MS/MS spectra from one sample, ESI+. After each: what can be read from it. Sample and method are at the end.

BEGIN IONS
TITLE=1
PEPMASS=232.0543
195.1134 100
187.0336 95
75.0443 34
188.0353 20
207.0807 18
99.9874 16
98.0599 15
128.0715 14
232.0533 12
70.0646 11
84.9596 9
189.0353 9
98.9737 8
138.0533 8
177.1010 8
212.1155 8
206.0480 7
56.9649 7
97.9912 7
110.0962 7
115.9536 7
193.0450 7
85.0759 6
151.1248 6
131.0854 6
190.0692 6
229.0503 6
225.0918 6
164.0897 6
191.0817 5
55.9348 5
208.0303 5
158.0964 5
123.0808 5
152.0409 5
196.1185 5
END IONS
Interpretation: Precursor loses CH3NO to 187.0336. It comes off at 327 s.

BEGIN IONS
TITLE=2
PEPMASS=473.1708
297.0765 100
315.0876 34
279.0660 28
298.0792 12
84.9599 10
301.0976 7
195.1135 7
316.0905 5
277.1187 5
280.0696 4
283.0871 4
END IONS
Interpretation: Formula candidates: C22H30N2NaO6S+ 0.18. It comes off at 317 s.

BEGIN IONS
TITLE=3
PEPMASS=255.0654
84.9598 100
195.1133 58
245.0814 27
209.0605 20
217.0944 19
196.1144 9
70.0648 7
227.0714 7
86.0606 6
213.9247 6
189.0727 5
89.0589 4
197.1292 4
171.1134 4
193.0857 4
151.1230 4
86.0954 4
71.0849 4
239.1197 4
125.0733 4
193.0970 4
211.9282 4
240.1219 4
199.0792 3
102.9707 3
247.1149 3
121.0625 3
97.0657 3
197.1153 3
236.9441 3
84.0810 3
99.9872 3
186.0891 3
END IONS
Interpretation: Precursor loses CH2O2 to 209.0605. Fragments with one fitting formula: 86.0606 C4H8NO+, 70.0648 C4H8N+. It comes off at 332 s.

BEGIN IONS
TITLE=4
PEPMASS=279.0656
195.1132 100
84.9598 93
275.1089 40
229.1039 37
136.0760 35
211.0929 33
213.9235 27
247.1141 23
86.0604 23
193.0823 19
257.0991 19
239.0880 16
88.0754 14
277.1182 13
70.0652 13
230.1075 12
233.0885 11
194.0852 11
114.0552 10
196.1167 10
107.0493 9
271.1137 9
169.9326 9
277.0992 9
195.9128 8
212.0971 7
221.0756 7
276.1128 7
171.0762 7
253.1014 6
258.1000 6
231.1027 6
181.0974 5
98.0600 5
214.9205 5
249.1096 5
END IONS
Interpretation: Fragments with one fitting formula: 171.0762 C7H11N2O3+, 136.0760 C8H10NO+, 114.0552 C5H8NO2+, 107.0493 C7H7O+, 88.0754 C4H10NO+, 86.0604 C4H8NO+, 70.0652 C4H8N+. It comes off at 313 s.

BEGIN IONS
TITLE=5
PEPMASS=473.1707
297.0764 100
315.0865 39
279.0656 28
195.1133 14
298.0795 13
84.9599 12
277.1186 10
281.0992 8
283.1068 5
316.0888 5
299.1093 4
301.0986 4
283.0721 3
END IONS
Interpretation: Formula candidates: C22H30N2NaO6S+ 0.09. It comes off at 314 s.

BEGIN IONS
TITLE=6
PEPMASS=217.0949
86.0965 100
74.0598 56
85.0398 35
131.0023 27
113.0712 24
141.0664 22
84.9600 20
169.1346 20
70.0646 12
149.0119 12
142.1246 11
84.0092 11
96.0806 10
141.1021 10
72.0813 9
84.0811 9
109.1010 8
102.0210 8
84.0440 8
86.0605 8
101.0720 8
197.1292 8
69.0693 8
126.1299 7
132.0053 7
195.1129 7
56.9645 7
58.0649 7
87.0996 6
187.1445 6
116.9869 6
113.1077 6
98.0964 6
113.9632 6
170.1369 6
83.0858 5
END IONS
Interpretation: Tentatively O=C1C2CCCN2C(=O)C2CCCN12 or a related isomer (C10H14N2O2, [M+Na]+). This ion alone may not settle the call. Confidence 0.54. It comes off at 309 s.
Peak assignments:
  m/z 141.1021 C7H13N2O+ loss of C3HNaO
  m/z 141.0664 C6H9N2O2+ loss of C4H5Na
  m/z 113.1077 C6H13N2+
  m/z 113.0712 C5H9N2O+
  m/z 109.1010 C8H13+
  m/z 101.0720 C4H9N2O+
  m/z 98.0964 C6H12N+
  m/z 96.0806 C6H10N+
  m/z 86.0965 C5H12N+
  m/z 86.0605 C4H8NO+
  m/z 85.0398 C3H5N2O+
  m/z 84.0811 C5H10N+
  m/z 84.0440 C4H6NO+
  m/z 84.0092 C3H2NO2+
  m/z 83.0858 C6H11+
  m/z 74.0598 C3H8NO+
  m/z 72.0813 C4H10N+
  m/z 70.0646 C4H8N+
  m/z 69.0693 C5H9+
  m/z 58.0649 C3H8N+

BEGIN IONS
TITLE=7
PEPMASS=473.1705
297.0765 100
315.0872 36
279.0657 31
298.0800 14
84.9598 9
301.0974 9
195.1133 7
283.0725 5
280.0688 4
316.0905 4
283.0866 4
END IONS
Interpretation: Formula candidates: C22H30N2NaO6S+ 0.12. It comes off at 318 s.

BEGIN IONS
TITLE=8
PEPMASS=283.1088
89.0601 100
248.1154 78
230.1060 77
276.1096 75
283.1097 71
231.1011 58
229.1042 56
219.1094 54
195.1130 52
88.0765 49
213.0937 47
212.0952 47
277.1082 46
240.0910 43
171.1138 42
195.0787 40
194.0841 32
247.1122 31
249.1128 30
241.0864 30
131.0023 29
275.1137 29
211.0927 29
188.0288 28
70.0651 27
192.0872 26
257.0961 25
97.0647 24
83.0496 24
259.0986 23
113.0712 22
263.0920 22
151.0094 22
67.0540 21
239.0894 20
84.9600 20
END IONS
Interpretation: Fragments with one fitting formula: 113.0712 C5H9N2O+, 97.0647 C6H9O+, 89.0601 C4H9O2+, 88.0765 C4H10NO+, 83.0496 C5H7O+, 70.0651 C4H8N+, 67.0540 C5H7+. Formula candidates: C13H16FN2O4+ 0.10. It comes off at 333 s.

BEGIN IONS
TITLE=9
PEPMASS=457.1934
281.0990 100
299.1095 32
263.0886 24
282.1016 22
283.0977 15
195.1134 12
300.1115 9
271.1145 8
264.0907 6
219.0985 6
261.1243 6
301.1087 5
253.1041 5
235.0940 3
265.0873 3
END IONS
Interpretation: No annotation. It comes off at 322 s.

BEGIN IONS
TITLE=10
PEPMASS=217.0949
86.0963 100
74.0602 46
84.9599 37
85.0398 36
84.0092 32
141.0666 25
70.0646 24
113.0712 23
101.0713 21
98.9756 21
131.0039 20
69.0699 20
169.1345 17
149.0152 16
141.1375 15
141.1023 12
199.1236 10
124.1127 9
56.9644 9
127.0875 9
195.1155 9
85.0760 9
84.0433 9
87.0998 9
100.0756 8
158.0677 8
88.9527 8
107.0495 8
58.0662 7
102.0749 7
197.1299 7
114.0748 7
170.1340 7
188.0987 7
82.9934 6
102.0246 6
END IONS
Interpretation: Tentative composition C10H14N2NaO2+. This ion alone may not settle the call. Confidence 0.76. It comes off at 311 s.
Peak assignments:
  m/z 141.1023 C7H13N2O+ loss of C3HNaO
  m/z 141.0666 C6H9N2O2+ loss of C4H5Na
  m/z 127.0875 C6H11N2O+ loss of C4H3NaO
  m/z 124.1127 C8H14N+ loss of C2NNaO2
  m/z 113.0712 C5H9N2O+
  m/z 107.0495 C7H7O+
  m/z 101.0713 C4H9N2O+
  m/z 100.0756 C5H10NO+
  m/z 86.0963 C5H12N+
  m/z 85.0760 C4H9N2+
  m/z 85.0398 C3H5N2O+
  m/z 84.0092 C3H2NO2+
  m/z 74.0602 C3H8NO+
  m/z 70.0646 C4H8N+
  m/z 69.0699 C5H9+
  m/z 58.0662 C3H8N+

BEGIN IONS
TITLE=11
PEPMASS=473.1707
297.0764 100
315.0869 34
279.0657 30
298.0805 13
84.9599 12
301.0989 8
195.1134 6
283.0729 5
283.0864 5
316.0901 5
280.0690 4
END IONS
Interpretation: Formula candidates: C22H30N2NaO6S+ 0.15. It comes off at 320 s.

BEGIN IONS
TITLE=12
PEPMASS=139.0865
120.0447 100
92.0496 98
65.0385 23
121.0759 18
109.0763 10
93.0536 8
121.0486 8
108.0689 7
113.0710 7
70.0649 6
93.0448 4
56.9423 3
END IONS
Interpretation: Likely formula C7H10N2O ([M+H]+, ion C7H11N2O+). Confidence 0.97. It comes off at 303 s.
Peak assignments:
  m/z 121.0759 C7H9N2+ loss of H2O
  m/z 113.0710 C5H9N2O+ loss of C2H2
  m/z 109.0763 C6H9N2+ loss of CH2O
  m/z 93.0448 C5H5N2+ loss of C2H6O
  m/z 92.0496 C6H6N+ loss of CH5NO
  m/z 70.0649 C4H8N+ loss of C3H3NO
  m/z 65.0385 C5H5+ loss of C2H6N2O
Structure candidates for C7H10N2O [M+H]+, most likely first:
  8% 2-(3-methylpyrazin-2-yl)ethanol, Cc1nccnc1CCO
  3% 2-(6-methylpyrazin-2-yl)ethanol, Cc1cncc(CCO)n1
  89% not listed

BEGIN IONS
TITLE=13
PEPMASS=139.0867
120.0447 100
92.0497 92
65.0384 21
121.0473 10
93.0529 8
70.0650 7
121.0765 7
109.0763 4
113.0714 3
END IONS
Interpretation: Likely formula C7H10N2O ([M+H]+, ion C7H11N2O+). Confidence 0.96. It comes off at 300 s.
Peak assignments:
  m/z 121.0765 C7H9N2+ loss of H2O
  m/z 92.0497 C6H6N+ loss of CH5NO
  m/z 70.0650 C4H8N+ loss of C3H3NO
  m/z 65.0384 C5H5+ loss of C2H6N2O
Structure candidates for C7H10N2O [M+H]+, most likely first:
  8% 2-(3-methylpyrazin-2-yl)ethanol, Cc1nccnc1CCO
  3% 2-(6-methylpyrazin-2-yl)ethanol, Cc1cncc(CCO)n1
  89% not listed

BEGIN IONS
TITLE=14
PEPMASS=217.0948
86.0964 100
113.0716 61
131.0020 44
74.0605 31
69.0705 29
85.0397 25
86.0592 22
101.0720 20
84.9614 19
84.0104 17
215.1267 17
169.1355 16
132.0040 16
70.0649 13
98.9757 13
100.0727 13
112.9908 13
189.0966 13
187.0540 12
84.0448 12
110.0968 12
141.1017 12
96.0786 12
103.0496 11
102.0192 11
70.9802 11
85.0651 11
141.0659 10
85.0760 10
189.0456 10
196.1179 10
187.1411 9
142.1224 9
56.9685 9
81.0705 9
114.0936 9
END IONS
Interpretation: Likely formula C10H14N2O2 ([M+Na]+, ion C10H14N2NaO2+). This ion alone may not settle the call. Confidence 0.73. It comes off at 312 s.
Peak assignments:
  m/z 141.1017 C7H13N2O+ loss of C3HNaO
  m/z 141.0659 C6H9N2O2+ loss of C4H5Na
  m/z 113.0716 C5H9N2O+
  m/z 110.0968 C7H12N+
  m/z 103.0496 C3H7N2O2+
  m/z 102.0192 C4H3N2Na+•
  m/z 101.0720 C4H9N2O+
  m/z 96.0786 C4H11NNa+
  m/z 86.0964 C5H12N+
  m/z 85.0760 C4H9N2+
  m/z 85.0651 C5H9O+
  m/z 85.0397 C3H5N2O+
  m/z 84.0448 C4H6NO+
  m/z 81.0705 C6H9+
  m/z 74.0605 C3H8NO+
  m/z 70.0649 C4H8N+
  m/z 69.0705 C5H9+

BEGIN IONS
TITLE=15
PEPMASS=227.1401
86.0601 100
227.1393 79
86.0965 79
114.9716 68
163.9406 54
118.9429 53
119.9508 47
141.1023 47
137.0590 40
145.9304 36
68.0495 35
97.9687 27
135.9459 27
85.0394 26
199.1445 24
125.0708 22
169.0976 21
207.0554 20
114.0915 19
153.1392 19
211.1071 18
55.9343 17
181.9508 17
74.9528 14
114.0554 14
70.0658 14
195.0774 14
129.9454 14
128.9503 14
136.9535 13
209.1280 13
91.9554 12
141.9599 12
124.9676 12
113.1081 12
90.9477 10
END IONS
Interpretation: Precursor loses C2H2O3 to 153.1392. Fragments with one fitting formula: 169.0976 C8H13N2O2+, 153.1392 C9H17N2+, 141.1023 C7H13N2O+, 114.0915 C6H12NO+, 114.0554 C5H8NO2+, 113.1081 C6H13N2+, 86.0965 C5H12N+, 86.0601 C4H8NO+, 85.0394 C3H5N2O+, 70.0658 C4H8N+, 68.0495 C4H6N+. It comes off at 303 s.

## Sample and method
Organism: Pseudomonas aurantiaca
Mass spectrometer: maXis
Study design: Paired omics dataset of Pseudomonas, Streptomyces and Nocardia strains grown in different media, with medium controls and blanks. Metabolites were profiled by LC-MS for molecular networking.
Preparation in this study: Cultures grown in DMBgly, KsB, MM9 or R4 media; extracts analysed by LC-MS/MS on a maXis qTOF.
Medium: KsB
Strain: PB-St2
Title: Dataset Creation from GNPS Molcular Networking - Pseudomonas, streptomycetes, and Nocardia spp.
